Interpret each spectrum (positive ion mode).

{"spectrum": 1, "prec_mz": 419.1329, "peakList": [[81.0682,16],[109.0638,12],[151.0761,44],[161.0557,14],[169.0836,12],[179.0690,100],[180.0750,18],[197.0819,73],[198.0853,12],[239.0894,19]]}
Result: Ion formula probably C21H23O9+. Estimated probability 0.83. Eluted at 4.4 min.
Annotated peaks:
- 81.0682 C6H9+
- 109.0638 C7H9O+
- 151.0761 C9H11O2+
- 179.0690 C10H11O3+
- 197.0819 C10H13O4+
- 239.0894 C12H15O5+ (loss of C9H8O4)

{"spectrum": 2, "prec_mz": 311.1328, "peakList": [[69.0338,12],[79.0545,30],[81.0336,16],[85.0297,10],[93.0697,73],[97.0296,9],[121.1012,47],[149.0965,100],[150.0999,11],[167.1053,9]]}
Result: Ion formula probably C11H20N4NaO5+. This spectrum alone may not be enough to confirm it. Estimated probability 0.57. Eluted at 8.3 min.
Annotated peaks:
- 69.0338 C4H5O+
- 79.0545 C6H7+
- 81.0336 C5H5O+
- 85.0297 C4H5O2+
- 93.0697 C7H9+
- 97.0296 C5H5O2+
- 121.1012 C9H13+ (loss of C2H7N4NaO5)

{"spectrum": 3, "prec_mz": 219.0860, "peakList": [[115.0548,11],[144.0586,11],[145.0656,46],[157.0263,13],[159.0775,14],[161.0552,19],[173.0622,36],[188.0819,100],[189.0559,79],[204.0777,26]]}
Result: Probably not a sample metabolite as such: calcium adduct ion, CaC6H17N3O3+. Estimated probability 0.70. Eluted at 10.7 min.

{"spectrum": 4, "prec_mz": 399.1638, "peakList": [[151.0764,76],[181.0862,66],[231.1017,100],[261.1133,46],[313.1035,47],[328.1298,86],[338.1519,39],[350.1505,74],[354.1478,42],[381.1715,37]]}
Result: Probably not a sample metabolite as such: calcium adduct ion, CaC18H31O7+. Estimated probability 0.58. Eluted at 11.8 min.

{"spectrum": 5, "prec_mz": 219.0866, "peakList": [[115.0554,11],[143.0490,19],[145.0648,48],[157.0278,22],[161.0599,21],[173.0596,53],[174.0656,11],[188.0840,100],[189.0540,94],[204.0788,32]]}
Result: Probably not a sample metabolite as such: calcium adduct ion, CaC6H17N3O3+. Estimated probability 0.70. Eluted at 12.0 min.

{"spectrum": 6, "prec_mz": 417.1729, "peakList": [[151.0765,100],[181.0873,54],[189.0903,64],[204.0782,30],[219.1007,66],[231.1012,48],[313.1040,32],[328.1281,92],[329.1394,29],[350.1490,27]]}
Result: Ion formula probably C19H29O10+. This spectrum alone may not be enough to confirm it. Estimated probability 0.53. Eluted at 12.1 min.
Annotated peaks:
- 151.0765 C9H11O2+
- 181.0873 C10H13O3+
- 189.0903 C12H13O2+
- 219.1007 C13H15O3+ (loss of C6H14O7)
- 313.1040 C18H17O5+ (loss of CH12O5)

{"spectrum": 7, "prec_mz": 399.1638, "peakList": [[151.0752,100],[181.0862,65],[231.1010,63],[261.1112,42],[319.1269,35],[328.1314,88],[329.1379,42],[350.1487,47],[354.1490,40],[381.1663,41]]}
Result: Probably not a sample metabolite as such: calcium adduct ion, CaC18H31O7+. Estimated probability 0.58. Eluted at 12.1 min.

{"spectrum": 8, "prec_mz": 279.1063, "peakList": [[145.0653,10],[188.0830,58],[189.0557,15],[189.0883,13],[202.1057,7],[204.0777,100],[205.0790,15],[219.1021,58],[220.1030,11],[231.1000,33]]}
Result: Probably not a sample metabolite as such: calcium adduct ion, CaC17H19O+. Estimated probability 0.55. Eluted at 12.4 min.

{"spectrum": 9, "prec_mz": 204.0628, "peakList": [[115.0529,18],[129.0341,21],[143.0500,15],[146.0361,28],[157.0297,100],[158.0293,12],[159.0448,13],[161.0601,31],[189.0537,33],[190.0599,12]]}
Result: Ion formula probably C11H10NO3+. Estimated probability 0.63. Eluted at 12.5 min.
Annotated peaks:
- 115.0529 C9H7+ (loss of C2H3NO3)
- 129.0341 C9H5O+ (loss of C2H5NO2)
- 143.0500 C10H7O+ (loss of CH3NO2)
- 159.0448 C10H7O2+ (loss of CH3NO)
- 161.0601 C10H9O2+ (loss of HNCO)

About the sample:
Source: Eremophila caerulea
Mass spectrometer: micrOTOF-Q II
Phylogenetic clade: h3
Setting: eremean
Material: leaf extract
Project: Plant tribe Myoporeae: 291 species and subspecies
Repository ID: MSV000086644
